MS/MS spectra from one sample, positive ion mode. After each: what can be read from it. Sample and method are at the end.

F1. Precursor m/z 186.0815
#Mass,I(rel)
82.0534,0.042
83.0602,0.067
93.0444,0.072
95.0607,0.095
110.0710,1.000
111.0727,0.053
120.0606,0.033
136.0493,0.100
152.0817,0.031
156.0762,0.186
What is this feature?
Small ions: 95.0607 C5H7N2+, 93.0444 C5H5N2+, 83.0602 C4H7N2+. Formula candidates: C6H12N5S+, score 0.09. Eluted at 13 s.

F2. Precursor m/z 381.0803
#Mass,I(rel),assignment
132.0749,0.052,
136.0460,0.170,
154.0582,0.113,
201.9355,0.105,
202.0673,0.091,
203.0524,1.000,C6H12NaO6+
246.0934,0.047,
249.0955,0.230,
271.0755,0.045,
381.0769,0.070,C15H18NaO10+ precursor
Which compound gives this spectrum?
Composition C15H18NaO10+; not identified further. This scan alone may not settle the call. Eluted at 15 s.

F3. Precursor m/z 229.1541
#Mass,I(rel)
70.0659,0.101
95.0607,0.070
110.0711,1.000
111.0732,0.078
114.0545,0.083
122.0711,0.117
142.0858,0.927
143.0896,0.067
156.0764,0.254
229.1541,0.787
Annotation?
Composition C11H21N2O3+; not identified further. Eluted at 16 s.

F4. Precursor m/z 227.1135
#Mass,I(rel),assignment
70.0662,0.044,
83.0604,0.037,
95.0603,0.087,C5H7N2+
110.0710,1.000,C5H8N3+ histidine immonium
111.0731,0.066,
114.0550,0.044,C5H8NO2+
122.0708,0.110,C6H8N3+
142.0857,0.400,C7H12NO2+
156.0760,0.236,C6H10N3O2+ (*NC(Cc1cnc[nH]1)C(=O)O)
164.0809,0.061,C8H10N3O+
Identity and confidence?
[M+H]+ of C9H14N4O3, probably Carnosine, NCCC(=O)NC(Cc1cnc[nH]1)C(=O)O. Eluted at 17 s.
Structure candidates for C9H14N4O3 [M+H]+, most likely first: 0.82 Carnosine, NCCC(=O)NC(Cc1cnc[nH]1)C(=O)O; 0.18 other

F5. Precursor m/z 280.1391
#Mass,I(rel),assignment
110.0718,0.230,
130.0496,0.128,C5H8NO3+
153.0399,0.865,
154.0248,0.122,C7H6O4+•
161.0668,0.119,
198.1113,0.303,C10H16NO3+
216.1229,1.000,C10H18NO4+
217.1256,0.125,
244.1168,0.360,C11H18NO5+
262.1279,0.243,C11H20NO6+
What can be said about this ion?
Ion formula probably C11H22NO7+. Class: Carboxylic acids and derivatives. Eluted at 20 s.
Structure candidates for C11H21NO7 [M+H]+, most likely first: 0.09 CC(C)C(NCC(=O)C(O)C(O)C(O)CO)C(=O)O; 0.08 N-(1-Deoxy-1-fructosyl)valine, CC(C)C(NCC1(O)OC(CO)C(O)C1O)C(=O)O; 0.06 CC(C)C(NC(C=O)C(O)C(O)C(O)CO)C(=O)O; 0.77 other

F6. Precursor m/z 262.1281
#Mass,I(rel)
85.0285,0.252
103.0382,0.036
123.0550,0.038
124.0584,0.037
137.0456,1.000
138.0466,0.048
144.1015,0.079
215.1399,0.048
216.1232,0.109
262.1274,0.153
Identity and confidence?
Composition C11H20NO6+; not identified further. This scan alone may not settle the call. Eluted at 20 s.

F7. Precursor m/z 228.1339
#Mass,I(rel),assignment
85.0289,0.124,C4H5O2+
109.0740,0.054,
110.0664,0.053,
142.0853,0.089,C7H12NO2+
144.1029,0.051,
150.1023,1.000,C8H12N3+
196.1096,0.196,
Which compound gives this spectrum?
Ion C10H18N3O3+, likely [M+H]+ of C10H17N3O3; structure open. Class: Carboxylic acids and derivatives. This scan alone may not settle the call. Eluted at 47 s.
Structure candidates for C10H17N3O3 [M+H]+, most likely first: 0.31 Cordycedipeptide A, CCC(C)C1NC(=O)C(CC(N)=O)NC1=O; 0.15 CC(C)CC1NC(=O)C(CC(N)=O)NC1=O; 0.54 other

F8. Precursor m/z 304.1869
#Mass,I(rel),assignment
74.0608,0.074,C3H8NO+
86.0970,0.196,C5H12N+
101.0714,0.195,C4H9N2O+
127.0854,0.049,C6H11N2O+
132.1010,0.401,C6H14NO2+
145.0966,1.000,C6H13N2O2+
146.0992,0.056,
157.1327,0.039,
173.0888,0.073,
203.1389,0.144,C9H19N2O3+
What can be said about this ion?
Ion C13H26N3O5+, likely [M+H]+ of C13H25N3O5; structure open. Eluted at 66 s.
Structure candidates for C13H25N3O5 [M+H]+, most likely first: 0.10 Thr-Ala-Leu, CC(C)CC(NC(=O)C(C)NC(=O)C(N)C(C)O)C(=O)O; 0.10 Thr-Ala-Ile, CCC(C)C(NC(=O)C(C)NC(=O)C(N)C(C)O)C(=O)O; 0.80 other

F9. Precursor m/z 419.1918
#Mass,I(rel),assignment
142.0845,0.252,
146.0615,0.211,
159.0911,0.159,C10H11N2+
187.1070,0.654,C8H15N2O3+
188.0704,1.000,C11H10NO2+
188.1114,0.124,
189.0743,0.100,
205.0964,0.172,C11H13N2O2+
255.0639,0.672,C15H11O4+
256.0704,0.136,C13H10N3O3+
Identity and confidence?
Likely CC(C)C(NC(=O)C(N)CC(=O)O)C(=O)NC(Cc1c[nH]c2ccccc12)C(=O)O or a close isomer (C20H26N4O6, [M+H]+). Class: Polypeptides. Eluted at 211 s.
Structure candidates for C20H26N4O6 [M+H]+, most likely first: 0.75 CC(C)C(NC(=O)C(N)CC(=O)O)C(=O)NC(Cc1c[nH]c2ccccc12)C(=O)O; 0.25 other

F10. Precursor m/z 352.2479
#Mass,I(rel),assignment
136.1126,0.059,C9H14N+
149.1198,0.027,C10H15N+•
150.1269,0.047,C10H16N+
152.1060,0.077,C9H14NO+
166.1228,0.156,C10H16NO+
167.1272,0.086,
180.1361,0.033,
334.2379,0.054,C20H32NO3+
350.2375,0.027,
352.2487,1.000,C20H34NO4+ precursor
Which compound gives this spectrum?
Ion formula probably C20H34NO4+. Eluted at 243 s.

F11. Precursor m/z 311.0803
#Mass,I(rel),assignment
92.0496,0.170,C6H6N+ (*c1ccc(N)cc1)
108.0440,0.338,C6H6NO+
154.0603,0.104,C6H8N3O2+ (*Nc1cc(OC)nc(OC)n1)
155.0676,0.069,
156.0106,0.375,C6H6NO2S+ (*S(=O)(=O)c1ccc(N)cc1)
156.0760,1.000,C6H10N3O2+ (*Nc1cc(OC)nc(OC)n1)
173.0577,0.074,
218.0222,0.082,C6H8N3O4S+ (*S(=O)(=O)Nc1cc(OC)nc(OC)n1)
245.1024,0.105,C12H13N4O2+
311.0803,0.193,C12H15N4O4S+ precursor
What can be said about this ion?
[M+H]+ of C12H14N4O4S, probably Sulfadimethoxine, COc1cc(NS(=O)(=O)c2ccc(N)cc2)nc(OC)n1. Class: Benzene and substituted derivatives. Eluted at 261 s.
Structure candidates for C12H14N4O4S [M+H]+, most likely first: 0.79 Sulfadimethoxine, COc1cc(NS(=O)(=O)c2ccc(N)cc2)nc(OC)n1; 0.09 sulphamoprine, COc1cc(OC)nc(NS(=O)(=O)c2ccc(N)cc2)n1; 0.05 Sulfadoxine, COc1ncnc(NS(=O)(=O)c2ccc(N)cc2)c1OC; 0.07 other

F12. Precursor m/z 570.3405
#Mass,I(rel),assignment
104.1071,0.265,C5H14NO+
184.0727,1.000,C5H15NO4P+
185.0756,0.065,
258.1083,0.041,C8H21NO6P+
412.2094,0.093,C17H35NO8P+
452.2418,0.081,C20H39NO8P+
534.3184,0.102,C26H49NO8P+
552.3290,0.161,C26H51NO9P+
553.3307,0.043,
570.3407,0.194,C26H53NO10P+ precursor
Annotation?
Tentatively the lipid LPC 18:1;O3 (C26H52NO10P, [M+H]+). Eluted at 273 s.

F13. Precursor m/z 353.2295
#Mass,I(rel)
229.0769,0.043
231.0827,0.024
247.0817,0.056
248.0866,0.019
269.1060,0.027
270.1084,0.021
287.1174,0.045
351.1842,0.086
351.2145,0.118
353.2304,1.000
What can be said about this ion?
Ion formula probably C18H34NaO5+. Eluted at 310 s.

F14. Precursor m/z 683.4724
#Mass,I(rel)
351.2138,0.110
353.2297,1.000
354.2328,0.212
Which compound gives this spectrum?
Ion formula probably C36H68NaO10+. Eluted at 311 s.

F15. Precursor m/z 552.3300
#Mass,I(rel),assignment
104.1074,0.187,C5H14NO+
124.9995,0.063,C2H6O4P+
184.0729,1.000,C5H15NO4P+
185.0758,0.056,
258.1094,0.038,
412.2098,0.053,C17H35NO8P+
534.3214,0.069,
552.3287,0.168,C26H51NO9P+ precursor
Which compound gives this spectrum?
Tentatively the lipid LPC 18:2;O2 (C26H50NO9P, [M+H]+). Eluted at 322 s.

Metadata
Source given for the study: food metagenome
Instrument: maXis
Study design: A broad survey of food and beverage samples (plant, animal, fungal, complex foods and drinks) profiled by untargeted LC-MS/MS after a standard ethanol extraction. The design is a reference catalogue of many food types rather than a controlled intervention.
Sample: method: C18 reverse phase UHPLC, ESI positive, Bruker maXis impact HD; material: Horse; extract: ethanol-water (19:1); setting: solid material, frozen
Title: GFOP - Food - Beverage - Data set 1
Keywords: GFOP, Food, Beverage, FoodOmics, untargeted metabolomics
